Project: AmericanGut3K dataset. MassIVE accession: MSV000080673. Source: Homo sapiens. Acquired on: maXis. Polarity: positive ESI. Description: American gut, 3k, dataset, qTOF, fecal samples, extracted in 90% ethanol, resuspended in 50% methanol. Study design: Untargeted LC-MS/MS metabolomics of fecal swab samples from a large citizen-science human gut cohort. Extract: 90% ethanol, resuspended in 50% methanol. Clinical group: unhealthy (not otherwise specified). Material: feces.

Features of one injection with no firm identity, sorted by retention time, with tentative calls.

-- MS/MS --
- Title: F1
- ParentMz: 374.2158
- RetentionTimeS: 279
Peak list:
81.069[4] [C6H9+];
89.058[5];
93.070[5] [C7H9+];
121.100[21] [C9H13+];
123.079[5];
123.118[4];
131.084[12] [C10H11+];
149.129[4];
153.131[5];
177.126[18] [C12H17O+ loss of C6H15NO6];
181.155[4];
203.092[7] [C9H15O5+ loss of C9H17NO2];
203.938[5];
217.057[5];
227.928[6];
237.149[100] [C14H21O3+ loss of C4H11NO4];
238.147[12];
239.166[8];
263.199[4] [C17H27O2+ loss of CH5NO5];
298.161[6];
299.182[13];
301.251[4];
326.032[5];
332.018[5];
349.001[4];
355.187[5];
357.199[5];
371.236[4]
Annotation: Best ion formula, uncertain: C18H32NO7+. A better scan would help confirm this.
Candidates for C18H28O7 [M+NH4]+, with the chance of each: CC12CC=CC3C1CC(O)C2(C)C3OC1OC(CO)C(O)C(O)C1O: 15% | not listed: 85%

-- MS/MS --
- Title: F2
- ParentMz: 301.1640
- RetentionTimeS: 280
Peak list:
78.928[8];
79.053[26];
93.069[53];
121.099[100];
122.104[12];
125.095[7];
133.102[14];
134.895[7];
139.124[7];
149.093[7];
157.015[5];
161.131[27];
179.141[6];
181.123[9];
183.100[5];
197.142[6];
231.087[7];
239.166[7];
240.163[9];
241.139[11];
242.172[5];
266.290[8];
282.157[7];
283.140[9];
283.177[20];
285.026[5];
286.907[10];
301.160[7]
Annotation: Best ion formula, uncertain: C15H25O6+. A better scan would help confirm this. Some main peaks are unassigned, so the spectrum may be mixed.

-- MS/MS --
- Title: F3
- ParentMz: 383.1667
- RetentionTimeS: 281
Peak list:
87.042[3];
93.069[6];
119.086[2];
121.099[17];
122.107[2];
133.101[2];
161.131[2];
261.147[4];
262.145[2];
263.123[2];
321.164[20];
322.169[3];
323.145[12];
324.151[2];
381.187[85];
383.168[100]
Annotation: Likely formula C17H28O8 ([M+Na]+, ion C17H28NaO8+).

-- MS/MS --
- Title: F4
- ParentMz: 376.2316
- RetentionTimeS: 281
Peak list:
93.068[7];
95.082[5];
119.083[15];
121.069[6];
121.100[100] [C9H13+];
125.095[5];
141.090[6] [C8H13O2+];
155.102[5];
161.131[41];
179.140[17];
180.145[12];
181.096[7];
195.170[6];
197.150[8];
199.076[6] [C13H11O2+ loss of C5H23NO5];
237.124[6];
237.153[23];
238.150[7];
239.163[73] [C14H23O3+ loss of C4H11NO4];
240.162[11];
257.173[7] [C14H25O4+ loss of C4H9NO3];
280.959[8];
299.185[100] [C16H27O5+ loss of C2H7NO2];
300.183[24];
301.165[51] [C15H25O6+ loss of C3H9NO];
319.150[11];
325.095[6];
376.230[7] [precursor]
Annotation: Likely formula C18H30O7 ([M+NH4]+, ion C18H34NO7+). A better scan would help confirm this.

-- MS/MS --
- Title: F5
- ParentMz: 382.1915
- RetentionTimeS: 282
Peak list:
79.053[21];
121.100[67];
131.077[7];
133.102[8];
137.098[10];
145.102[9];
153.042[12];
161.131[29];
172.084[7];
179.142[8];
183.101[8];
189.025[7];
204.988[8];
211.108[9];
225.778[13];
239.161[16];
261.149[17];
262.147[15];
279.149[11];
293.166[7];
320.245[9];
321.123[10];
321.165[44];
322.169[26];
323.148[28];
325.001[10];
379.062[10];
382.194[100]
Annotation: Mass differences fit C2H4O2 to 322.169. Fragments with one fitting formula: 145.102 C11H13+, 79.053 C6H7+.

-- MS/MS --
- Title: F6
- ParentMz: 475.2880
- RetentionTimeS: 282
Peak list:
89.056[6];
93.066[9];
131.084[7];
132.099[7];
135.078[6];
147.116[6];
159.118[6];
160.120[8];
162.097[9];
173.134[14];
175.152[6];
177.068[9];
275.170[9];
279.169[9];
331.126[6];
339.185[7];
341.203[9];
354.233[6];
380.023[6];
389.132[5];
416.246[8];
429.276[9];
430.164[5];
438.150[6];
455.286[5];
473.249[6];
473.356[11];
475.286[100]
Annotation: Best ion formula, uncertain: C28H43O4S+. A better scan would help confirm this.

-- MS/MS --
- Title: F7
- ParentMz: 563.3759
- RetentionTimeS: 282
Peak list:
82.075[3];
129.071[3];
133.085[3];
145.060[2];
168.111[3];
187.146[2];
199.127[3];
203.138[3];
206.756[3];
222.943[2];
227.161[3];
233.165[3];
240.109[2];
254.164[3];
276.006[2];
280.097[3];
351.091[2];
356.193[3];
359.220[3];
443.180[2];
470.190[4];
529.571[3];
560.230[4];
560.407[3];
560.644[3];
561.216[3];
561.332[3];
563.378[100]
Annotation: Best ion formula, uncertain: C27H56NaO10+. This ion alone may not settle the call.

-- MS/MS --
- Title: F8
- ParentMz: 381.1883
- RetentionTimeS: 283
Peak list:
83.008[1];
121.101[3] [C9H13+];
122.107[3];
133.097[2];
148.973[1];
161.122[2];
162.137[2];
197.149[1];
201.109[1] [C8H18NaO4+ loss of C10H12O3];
203.082[1];
216.079[1];
217.102[1];
232.163[2];
240.173[2];
242.150[1];
261.147[2];
302.171[4];
321.125[1];
321.166[16] [C16H26NaO5+ loss of C2H4O2];
322.165[2];
323.139[2];
323.182[1] [C16H28NaO5+ loss of C2H2O2];
337.232[1];
349.996[1];
350.027[1];
362.343[1];
379.168[2];
381.187[100] [precursor]
Annotation: Best ion formula, uncertain: C18H30NaO7+.

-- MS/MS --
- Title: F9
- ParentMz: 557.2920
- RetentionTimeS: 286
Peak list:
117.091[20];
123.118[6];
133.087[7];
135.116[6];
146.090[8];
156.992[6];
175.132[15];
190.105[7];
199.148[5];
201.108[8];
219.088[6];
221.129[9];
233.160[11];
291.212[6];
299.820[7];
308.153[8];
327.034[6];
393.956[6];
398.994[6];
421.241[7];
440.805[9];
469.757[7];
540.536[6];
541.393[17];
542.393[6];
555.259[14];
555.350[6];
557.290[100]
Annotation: Fragments with one fitting formula: 135.116 C10H15+, 117.091 C6H13O2+.

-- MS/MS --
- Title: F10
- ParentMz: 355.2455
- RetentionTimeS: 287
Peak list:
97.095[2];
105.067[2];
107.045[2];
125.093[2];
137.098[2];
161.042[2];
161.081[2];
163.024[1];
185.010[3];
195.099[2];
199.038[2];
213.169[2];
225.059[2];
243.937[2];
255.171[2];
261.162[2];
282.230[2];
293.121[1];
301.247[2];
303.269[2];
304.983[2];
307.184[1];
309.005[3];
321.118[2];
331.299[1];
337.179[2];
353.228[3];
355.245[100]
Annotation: Composition C18H36NaO5+; not identified further. This ion alone may not settle the call.

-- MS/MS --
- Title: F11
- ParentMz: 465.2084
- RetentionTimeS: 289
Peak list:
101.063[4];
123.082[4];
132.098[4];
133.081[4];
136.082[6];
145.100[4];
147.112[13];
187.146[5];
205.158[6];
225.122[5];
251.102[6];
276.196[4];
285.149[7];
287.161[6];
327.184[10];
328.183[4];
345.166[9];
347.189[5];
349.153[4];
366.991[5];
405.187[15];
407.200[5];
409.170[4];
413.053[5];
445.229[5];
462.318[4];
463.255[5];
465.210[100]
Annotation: Best ion formula, uncertain: C22H34NaO9+. A better scan would help confirm this.

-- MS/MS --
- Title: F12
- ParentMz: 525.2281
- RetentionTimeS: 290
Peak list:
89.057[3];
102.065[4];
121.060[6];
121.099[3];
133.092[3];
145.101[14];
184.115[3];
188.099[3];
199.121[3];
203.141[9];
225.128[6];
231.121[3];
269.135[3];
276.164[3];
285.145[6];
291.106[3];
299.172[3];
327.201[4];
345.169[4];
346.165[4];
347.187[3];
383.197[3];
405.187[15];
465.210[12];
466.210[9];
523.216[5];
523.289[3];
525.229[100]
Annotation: Best ion formula, uncertain: C24H38NaO11+. A better scan would help confirm this.

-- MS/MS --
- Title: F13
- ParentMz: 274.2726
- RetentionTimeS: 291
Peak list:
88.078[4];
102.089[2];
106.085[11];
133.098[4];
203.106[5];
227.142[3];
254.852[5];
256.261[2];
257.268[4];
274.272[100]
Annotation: Best ion formula, uncertain: C16H36NO2+. A better scan would help confirm this.

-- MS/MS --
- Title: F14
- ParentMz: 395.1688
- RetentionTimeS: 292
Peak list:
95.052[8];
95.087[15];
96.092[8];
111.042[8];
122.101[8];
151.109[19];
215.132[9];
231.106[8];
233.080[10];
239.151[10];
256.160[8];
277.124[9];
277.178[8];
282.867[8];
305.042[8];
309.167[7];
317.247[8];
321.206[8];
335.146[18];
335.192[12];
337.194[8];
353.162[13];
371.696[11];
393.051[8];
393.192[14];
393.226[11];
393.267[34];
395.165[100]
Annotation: Mass differences fit C2H4O2 to 335.146, C3H2O3 to 309.167.

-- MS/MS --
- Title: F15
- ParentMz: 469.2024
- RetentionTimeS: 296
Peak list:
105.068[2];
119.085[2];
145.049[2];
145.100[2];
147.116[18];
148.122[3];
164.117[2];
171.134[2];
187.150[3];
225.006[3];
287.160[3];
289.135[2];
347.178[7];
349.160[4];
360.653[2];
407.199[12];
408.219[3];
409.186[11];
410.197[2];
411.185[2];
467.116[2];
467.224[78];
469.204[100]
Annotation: Best ion formula, uncertain: C21H34NaO10+. A better scan would help confirm this.

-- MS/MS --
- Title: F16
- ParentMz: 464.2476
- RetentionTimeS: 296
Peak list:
81.067[5];
91.053[9] [C7H7+];
105.068[9];
119.084[11];
120.087[7];
121.099[5];
131.084[6] [C10H11+];
133.099[7];
135.121[4];
147.116[100] [C11H15+];
148.118[6];
161.133[7] [C12H17+];
178.132[4];
187.142[5];
205.157[23] [C14H21O+];
207.142[6];
223.176[4];
247.163[4];
265.180[8] [C16H25O3+ loss of C5H13NO7];
287.165[10] [C18H23O3+ loss of C3H15NO7];
325.199[11] [C18H29O5+ loss of C3H9NO5];
327.178[10] [C17H27O6+ loss of C4H11NO4];
347.182[4];
385.219[16] [C20H33O7+ loss of CH5NO3];
387.200[34] [C19H31O8+ loss of C2H7NO2];
388.194[4];
391.149[5];
407.200[18]
Annotation: Best ion formula, uncertain: C21H38NO10+.

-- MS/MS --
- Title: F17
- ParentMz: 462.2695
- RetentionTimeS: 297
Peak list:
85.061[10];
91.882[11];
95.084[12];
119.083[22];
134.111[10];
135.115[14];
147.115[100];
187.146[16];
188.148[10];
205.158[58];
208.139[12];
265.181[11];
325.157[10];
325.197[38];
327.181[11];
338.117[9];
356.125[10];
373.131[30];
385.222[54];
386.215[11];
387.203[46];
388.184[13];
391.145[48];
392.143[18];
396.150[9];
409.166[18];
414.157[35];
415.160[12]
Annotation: Composition C22H40NO9+; not identified further. A better scan would help confirm this. Some main peaks are unassigned, so the spectrum may be mixed.

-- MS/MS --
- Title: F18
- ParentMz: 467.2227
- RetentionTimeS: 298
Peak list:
80.055[3];
81.070[4] [C6H9+];
105.071[5];
119.085[9] [C9H11+];
145.097[4];
147.116[37] [C11H15+];
149.095[3] [C10H13O+];
187.152[5];
189.136[3];
217.106[4] [C10H17O5+];
227.140[6] [C14H20NaO+];
287.161[5] [C16H24NaO3+ loss of C6H12O6];
288.160[3];
327.183[4];
347.182[13] [C18H28NaO5+ loss of C4H8O4];
349.160[5] [C17H26NaO6+ loss of C5H10O3];
349.209[4];
355.128[5];
387.196[4] [C17H32NaO8+ loss of C5H4O];
387.231[4];
391.149[4];
396.148[5];
407.199[15];
408.202[4];
409.182[8] [C19H30NaO8+ loss of C3H6O];
414.163[3];
465.196[5];
467.225[100] [precursor]
Annotation: Best ion formula, uncertain: C22H36NaO9+. A better scan would help confirm this.

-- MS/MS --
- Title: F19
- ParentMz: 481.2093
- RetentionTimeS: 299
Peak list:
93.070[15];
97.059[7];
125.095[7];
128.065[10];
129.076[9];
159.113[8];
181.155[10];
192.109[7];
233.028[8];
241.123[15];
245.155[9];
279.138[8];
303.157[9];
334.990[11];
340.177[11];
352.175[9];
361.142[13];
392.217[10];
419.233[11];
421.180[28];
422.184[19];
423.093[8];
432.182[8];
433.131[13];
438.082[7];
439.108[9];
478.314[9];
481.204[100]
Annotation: Fragments with one fitting formula: 93.070 C7H9+.
